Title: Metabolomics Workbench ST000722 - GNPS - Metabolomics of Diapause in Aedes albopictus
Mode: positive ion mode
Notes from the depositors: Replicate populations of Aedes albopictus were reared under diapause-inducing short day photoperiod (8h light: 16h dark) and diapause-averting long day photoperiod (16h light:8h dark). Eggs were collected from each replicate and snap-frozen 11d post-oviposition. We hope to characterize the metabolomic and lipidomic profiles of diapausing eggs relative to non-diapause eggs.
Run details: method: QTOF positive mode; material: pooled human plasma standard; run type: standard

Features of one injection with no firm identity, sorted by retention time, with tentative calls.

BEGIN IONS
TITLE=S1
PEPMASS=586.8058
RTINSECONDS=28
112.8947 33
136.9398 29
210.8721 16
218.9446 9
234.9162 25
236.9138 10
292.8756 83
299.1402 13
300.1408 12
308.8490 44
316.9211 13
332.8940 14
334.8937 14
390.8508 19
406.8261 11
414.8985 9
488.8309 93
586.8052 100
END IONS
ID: Likely inorganic or metal-containing ion.

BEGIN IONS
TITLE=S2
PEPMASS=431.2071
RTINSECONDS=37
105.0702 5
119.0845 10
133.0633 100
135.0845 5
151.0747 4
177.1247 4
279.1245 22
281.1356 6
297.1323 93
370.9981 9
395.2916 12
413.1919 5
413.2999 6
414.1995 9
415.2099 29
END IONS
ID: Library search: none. Ranked ion formulas (unconfirmed): C25H27N4O3+ (score 0.27, explains 62%). Fragments with one fitting formula: 119.0845 C9H11+.

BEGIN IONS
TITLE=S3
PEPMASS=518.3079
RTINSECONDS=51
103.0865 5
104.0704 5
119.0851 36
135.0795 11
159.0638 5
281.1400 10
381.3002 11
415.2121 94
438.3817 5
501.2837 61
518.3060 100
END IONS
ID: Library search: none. No formula scored well. Fragments with one fitting formula: 119.0851 C9H11+.

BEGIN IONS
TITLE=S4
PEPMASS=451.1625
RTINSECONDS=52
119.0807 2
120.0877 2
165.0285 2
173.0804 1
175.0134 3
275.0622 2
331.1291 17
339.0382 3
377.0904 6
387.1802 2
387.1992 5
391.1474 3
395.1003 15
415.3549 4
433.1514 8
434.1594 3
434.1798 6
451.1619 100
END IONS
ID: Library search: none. Ranked ion formulas (unconfirmed): C21H28N2O7P+ (score 0.46, explains 76%). Neutral losses: H2O to 433.1514, C4H8 to 395.1003. Fragments with one fitting formula: 119.0807 C4H11N2O2+.

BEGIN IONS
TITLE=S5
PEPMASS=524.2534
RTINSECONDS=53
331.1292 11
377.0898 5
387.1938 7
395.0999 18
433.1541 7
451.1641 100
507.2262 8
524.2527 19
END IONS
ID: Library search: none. No formula scored well.

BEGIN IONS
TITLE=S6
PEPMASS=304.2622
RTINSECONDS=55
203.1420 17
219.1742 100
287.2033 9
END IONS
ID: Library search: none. Ranked ion formulas (unconfirmed): C20H34NO+ (score 0.76, explains 46%). The first would be C20H33NO as [M+H]+. Under C20H34NO+: assigned ions: 219.1742 C15H23O+, 203.1420 C14H19O+.

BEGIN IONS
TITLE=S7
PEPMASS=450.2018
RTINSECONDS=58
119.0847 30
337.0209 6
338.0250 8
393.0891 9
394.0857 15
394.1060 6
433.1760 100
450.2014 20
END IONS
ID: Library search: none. No formula scored well. Neutral losses: NH3 to 433.1760. Fragments with one fitting formula: 119.0847 C9H11+.

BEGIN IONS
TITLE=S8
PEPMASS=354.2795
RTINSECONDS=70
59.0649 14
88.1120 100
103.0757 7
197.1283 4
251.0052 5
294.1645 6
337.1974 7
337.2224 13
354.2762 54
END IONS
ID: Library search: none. No formula scored well. Fragments with one fitting formula: 103.0757 C5H11O2+, 88.1120 C5H14N+.

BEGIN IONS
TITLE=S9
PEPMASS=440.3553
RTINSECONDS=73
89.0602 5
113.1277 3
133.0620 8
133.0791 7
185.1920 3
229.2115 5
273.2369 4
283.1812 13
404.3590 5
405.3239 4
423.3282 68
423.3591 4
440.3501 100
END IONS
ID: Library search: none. No formula scored well. Neutral losses: NH3 to 423.3282. Fragments with one fitting formula: 89.0602 C4H9O2+.

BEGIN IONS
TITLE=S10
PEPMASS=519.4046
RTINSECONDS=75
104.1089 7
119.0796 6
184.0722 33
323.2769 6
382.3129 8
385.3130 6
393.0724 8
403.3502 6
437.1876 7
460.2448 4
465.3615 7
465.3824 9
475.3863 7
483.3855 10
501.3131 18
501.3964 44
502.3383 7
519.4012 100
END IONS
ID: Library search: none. No formula scored well. Neutral losses: 2 H2O to 483.3855.

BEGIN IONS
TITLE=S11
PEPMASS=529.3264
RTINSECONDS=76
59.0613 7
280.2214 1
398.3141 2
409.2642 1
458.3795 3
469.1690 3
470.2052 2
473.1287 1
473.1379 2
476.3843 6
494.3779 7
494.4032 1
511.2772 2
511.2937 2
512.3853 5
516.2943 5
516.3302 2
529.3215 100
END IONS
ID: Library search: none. No formula scored well.

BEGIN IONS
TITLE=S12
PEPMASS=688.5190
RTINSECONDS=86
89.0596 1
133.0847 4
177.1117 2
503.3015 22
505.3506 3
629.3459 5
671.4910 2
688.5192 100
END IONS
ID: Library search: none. No formula scored well. Neutral losses: NH3 to 671.4910. Fragments with one fitting formula: 89.0596 C4H9O2+.

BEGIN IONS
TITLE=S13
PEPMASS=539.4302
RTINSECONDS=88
104.1070 8
223.1682 5 C14H23O2+
319.1937 6
343.2603 5
375.3609 5 C26H47O+ (loss of C6H12O5)
391.3575 10 C26H47O2+ (loss of C6H12O4)
405.3711 5 C27H49O2+ (loss of C5H10O4)
457.4045 4 C31H53O2+ (loss of CH6O4)
467.3885 8 C32H51O2+ (loss of H8O4)
485.3990 7 C32H53O3+ (loss of 3 H2O)
486.4043 4
502.3302 10
503.4080 40 C32H55O4+ (loss of 2 H2O)
504.4116 21
509.7794 4
521.4188 100 C32H57O5+ (loss of H2O)
522.4187 18
539.4293 49 precursor
END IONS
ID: Likely formula C32H58O6 ([M+H]+, ion C32H59O6+).
Possible structures for C32H58O6 [M+H]+ (probability): 13,20-dioxodotriacontanedioic acid, O=C(O)CCCCCCCCCCCC(=O)CCCCCCC(=O)CCCCCCCCCCCC(=O)O: 0.11; something else: 0.89

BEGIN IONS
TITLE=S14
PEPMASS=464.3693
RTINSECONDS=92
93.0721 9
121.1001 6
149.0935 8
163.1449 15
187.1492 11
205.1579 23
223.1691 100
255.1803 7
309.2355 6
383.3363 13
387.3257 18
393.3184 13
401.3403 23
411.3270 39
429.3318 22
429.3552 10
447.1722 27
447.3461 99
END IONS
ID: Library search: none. No formula scored well. Neutral losses: H2O + NH3 to 429.3318. Fragments with one fitting formula: 121.1001 C9H13+.

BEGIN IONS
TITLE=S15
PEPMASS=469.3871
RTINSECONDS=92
133.1014 2 C10H13+
161.1338 3
291.2298 10
307.2716 3
309.2437 4
327.2531 2 C19H35O4+ (loss of C9H18O)
331.3394 2
349.3480 6
367.3570 10 C24H47O2+ (loss of C4H6O3)
391.3528 2
397.3477 10 C28H45O+ (loss of H8O4)
405.3771 5
409.3666 2 C26H49O3+ (loss of C2H4O2)
415.3576 49 C28H47O2+ (loss of 3 H2O)
433.3660 50 C28H49O3+ (loss of 2 H2O)
451.3758 8 C28H51O4+ (loss of H2O)
469.3860 100 precursor
END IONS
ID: Likely formula C28H52O5 ([M+H]+, ion C28H53O5+).

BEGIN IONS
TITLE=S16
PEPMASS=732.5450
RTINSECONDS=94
89.0609 1
133.0856 3 C6H13O3+
177.1111 2 C8H17O4+
184.0726 1 C9H12O4+•
221.1367 1 C10H21O5+
353.2182 1
503.3080 1 C22H47O12+
518.3098 1
518.3333 1
547.3306 11 C24H51O13+ (loss of C12H27N)
614.1773 1
715.5272 3
732.5476 100 precursor
END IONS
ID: Likely formula C36H74O13 ([M+NH4]+, ion C36H78NO13+). Class: Organooxygen compounds.
Possible structures for C36H74O13 [M+NH4]+ (probability): CCCCCCCCCCCCOCCOCCOCCOCCOCCOCCOCCOCCOCCOCCOCCOCCO: 0.35; CCCCCCCCCCC(C)OCCOCCOCCOCCOCCOCCOCCOCCOCCOCCOCCOCCO (in silico): 0.04; something else: 0.61

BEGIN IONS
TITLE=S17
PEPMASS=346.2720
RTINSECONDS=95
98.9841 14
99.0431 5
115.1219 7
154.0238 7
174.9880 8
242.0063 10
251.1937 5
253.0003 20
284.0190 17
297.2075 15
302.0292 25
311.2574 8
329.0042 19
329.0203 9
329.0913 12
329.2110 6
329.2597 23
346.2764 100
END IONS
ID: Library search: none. No formula scored well. Fragments with one fitting formula: 115.1219 C6H15N2+.

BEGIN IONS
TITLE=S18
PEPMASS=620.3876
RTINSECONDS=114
104.1069 10 C5H14NO+
162.9480 5
184.0738 100 C5H15NO4P+
321.2096 10 C22H27NO+•
342.1848 4
445.1910 6
457.2047 13
501.2317 11
504.2769 13
560.3074 45 C28H49O9P+•
560.3645 5
603.4504 4
END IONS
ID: Best ion formula, uncertain: C31H59NO9P+. A better scan would help confirm this.

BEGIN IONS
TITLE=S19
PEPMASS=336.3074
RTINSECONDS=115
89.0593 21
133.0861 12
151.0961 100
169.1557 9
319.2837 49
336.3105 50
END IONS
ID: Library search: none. No formula scored well. Fragments with one fitting formula: 133.0861 C6H13O3+, 89.0593 C4H9O2+.

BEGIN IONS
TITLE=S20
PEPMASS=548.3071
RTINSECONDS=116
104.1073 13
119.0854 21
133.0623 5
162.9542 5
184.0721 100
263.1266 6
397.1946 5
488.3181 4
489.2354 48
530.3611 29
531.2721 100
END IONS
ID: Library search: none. No formula scored well. Neutral losses: C3H9N to 489.2354. Fragments with one fitting formula: 119.0854 C9H11+, 104.1073 C5H14NO+.

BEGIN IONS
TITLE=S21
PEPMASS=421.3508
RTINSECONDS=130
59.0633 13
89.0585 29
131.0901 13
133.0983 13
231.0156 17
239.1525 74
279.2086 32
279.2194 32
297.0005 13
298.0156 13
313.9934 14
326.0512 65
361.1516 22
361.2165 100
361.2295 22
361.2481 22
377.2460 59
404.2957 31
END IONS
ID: Best ion formula, uncertain: C23H49O6+. A better scan would help confirm this.

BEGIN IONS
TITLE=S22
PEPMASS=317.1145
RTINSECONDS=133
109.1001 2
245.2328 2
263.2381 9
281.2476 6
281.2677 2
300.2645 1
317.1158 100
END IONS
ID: Best ion formula, uncertain: C16H22KO4+. This ion alone may not settle the call.

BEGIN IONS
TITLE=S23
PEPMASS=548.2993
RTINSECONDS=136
119.0850 30 C9H11+
133.0641 7 C9H9O+
263.1274 11 C15H19O4+
307.1176 4 C16H19O6+
397.1993 12 C24H29O5+ (loss of C9H13NO)
411.1790 6 C24H27O6+ (loss of C9H15N)
489.2819 6
531.2726 100 C33H39O6+ (loss of NH3)
END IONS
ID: Likely formula C33H38O6 ([M+NH4]+, ion C33H42NO6+).

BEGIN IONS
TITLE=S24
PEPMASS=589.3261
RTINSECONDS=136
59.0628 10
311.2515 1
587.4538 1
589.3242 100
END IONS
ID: Best ion formula, uncertain: C35H45N2O6+. This ion alone may not settle the call.

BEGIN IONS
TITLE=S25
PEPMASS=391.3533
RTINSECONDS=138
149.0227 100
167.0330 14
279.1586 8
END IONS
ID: Best ion formula, uncertain: C21H47N2O4+. This ion alone may not settle the call.
